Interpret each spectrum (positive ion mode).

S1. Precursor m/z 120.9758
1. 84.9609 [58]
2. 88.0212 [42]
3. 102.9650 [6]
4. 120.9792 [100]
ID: Reads as inorganic or metal-containing ion. This scan alone may not settle the call. Retention time: 141 s.

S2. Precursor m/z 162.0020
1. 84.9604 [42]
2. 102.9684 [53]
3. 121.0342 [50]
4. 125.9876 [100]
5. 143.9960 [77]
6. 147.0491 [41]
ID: Reads as inorganic or metal-containing ion. Retention time: 139 s.

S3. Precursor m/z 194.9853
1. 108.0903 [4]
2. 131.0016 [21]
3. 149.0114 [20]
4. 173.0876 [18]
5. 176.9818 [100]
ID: Reads as inorganic or metal-containing ion. This scan alone may not settle the call. Retention time: 170 s.

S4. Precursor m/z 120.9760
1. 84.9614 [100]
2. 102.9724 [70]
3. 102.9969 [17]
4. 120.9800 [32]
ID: Reads as inorganic or metal-containing ion. This scan alone may not settle the call. Retention time: 190 s.

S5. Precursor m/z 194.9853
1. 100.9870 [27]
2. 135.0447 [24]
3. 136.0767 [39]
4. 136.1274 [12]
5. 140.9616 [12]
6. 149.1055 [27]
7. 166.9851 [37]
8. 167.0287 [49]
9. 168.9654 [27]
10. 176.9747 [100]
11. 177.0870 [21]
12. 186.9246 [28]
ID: Reads as inorganic or metal-containing ion. This scan alone may not settle the call. Retention time: 238 s.

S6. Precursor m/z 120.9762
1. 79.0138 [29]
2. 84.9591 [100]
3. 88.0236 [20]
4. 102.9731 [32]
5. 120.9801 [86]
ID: Reads as inorganic or metal-containing ion. This scan alone may not settle the call. Retention time: 187 s.

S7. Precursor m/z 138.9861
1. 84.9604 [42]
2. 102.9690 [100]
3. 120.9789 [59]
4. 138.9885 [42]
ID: Reads as inorganic or metal-containing ion. This scan alone may not settle the call. Retention time: 168 s.

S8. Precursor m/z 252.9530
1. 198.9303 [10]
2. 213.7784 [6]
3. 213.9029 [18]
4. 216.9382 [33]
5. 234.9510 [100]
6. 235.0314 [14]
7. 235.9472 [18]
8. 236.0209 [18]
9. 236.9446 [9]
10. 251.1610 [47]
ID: Reads as inorganic or metal-containing ion. Retention time: 232 s.

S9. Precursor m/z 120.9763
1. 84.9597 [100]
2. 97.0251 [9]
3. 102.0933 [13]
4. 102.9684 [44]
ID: Reads as inorganic or metal-containing ion. Retention time: 135 s.

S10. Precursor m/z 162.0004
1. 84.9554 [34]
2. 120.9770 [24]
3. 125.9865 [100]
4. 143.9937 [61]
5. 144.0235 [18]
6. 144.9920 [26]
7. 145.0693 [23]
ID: Reads as inorganic or metal-containing ion. Retention time: 141 s.

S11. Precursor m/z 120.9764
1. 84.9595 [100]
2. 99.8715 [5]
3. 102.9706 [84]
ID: Reads as inorganic or metal-containing ion. This scan alone may not settle the call. Retention time: 216 s.

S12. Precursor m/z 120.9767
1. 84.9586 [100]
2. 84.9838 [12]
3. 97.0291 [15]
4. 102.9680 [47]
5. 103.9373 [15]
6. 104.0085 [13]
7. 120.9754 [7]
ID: Reads as inorganic or metal-containing ion. This scan alone may not settle the call. Retention time: 171 s.

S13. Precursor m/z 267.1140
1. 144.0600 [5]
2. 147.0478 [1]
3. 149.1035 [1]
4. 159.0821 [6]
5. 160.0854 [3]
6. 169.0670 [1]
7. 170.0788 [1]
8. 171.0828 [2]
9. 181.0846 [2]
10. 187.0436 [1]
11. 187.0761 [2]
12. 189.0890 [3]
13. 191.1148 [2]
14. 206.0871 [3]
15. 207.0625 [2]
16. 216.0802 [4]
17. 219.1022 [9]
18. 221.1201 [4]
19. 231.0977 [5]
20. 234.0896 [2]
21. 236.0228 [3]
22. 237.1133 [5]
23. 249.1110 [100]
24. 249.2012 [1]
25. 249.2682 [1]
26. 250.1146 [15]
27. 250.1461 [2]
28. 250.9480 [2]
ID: Tentative composition C13H19N2O2S+. This spectrum alone may not be enough to confirm it. Some main peaks are unassigned, so the spectrum may be mixed. Retention time: 163 s.

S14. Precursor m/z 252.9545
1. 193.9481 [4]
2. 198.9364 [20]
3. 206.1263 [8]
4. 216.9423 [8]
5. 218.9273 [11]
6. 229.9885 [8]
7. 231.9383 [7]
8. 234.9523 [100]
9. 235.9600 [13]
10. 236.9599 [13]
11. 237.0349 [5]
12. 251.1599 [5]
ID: Reads as inorganic or metal-containing ion. Retention time: 181 s.

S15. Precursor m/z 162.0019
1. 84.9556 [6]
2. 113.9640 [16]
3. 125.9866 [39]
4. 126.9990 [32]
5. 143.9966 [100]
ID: Reads as inorganic or metal-containing ion. This scan alone may not settle the call. Retention time: 136 s.

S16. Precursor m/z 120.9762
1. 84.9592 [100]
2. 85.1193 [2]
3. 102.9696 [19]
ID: Reads as inorganic or metal-containing ion. This scan alone may not settle the call. Retention time: 215 s.

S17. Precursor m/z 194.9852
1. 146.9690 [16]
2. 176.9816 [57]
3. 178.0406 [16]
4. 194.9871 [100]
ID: Reads as inorganic or metal-containing ion. This scan alone may not settle the call. Retention time: 228 s.

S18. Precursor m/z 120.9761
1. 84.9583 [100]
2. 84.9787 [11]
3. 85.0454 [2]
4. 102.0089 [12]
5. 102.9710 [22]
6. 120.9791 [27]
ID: Reads as inorganic or metal-containing ion. This scan alone may not settle the call. Retention time: 134 s.

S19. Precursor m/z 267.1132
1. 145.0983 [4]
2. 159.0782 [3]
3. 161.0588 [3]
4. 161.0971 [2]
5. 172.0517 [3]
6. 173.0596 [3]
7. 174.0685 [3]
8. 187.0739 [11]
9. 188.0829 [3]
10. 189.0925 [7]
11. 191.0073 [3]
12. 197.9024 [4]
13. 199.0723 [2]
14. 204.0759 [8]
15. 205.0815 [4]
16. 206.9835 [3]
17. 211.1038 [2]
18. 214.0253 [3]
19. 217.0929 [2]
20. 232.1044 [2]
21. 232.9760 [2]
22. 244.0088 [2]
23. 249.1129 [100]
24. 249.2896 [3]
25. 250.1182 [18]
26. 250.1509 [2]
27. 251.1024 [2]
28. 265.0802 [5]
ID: Tentative composition C13H19N2O2S+. This spectrum alone may not be enough to confirm it. Some main peaks are unassigned, so the spectrum may be mixed. Retention time: 171 s.

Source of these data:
Sample origin: Homo sapiens
Mass spectrometer: maXis
Sample: extract: ethanol-water 1:1; method: C18 reverse phase, ESI positive, maXis; clinical group: healthy; material: facial skin swab
Data set: Shiseido skin samples
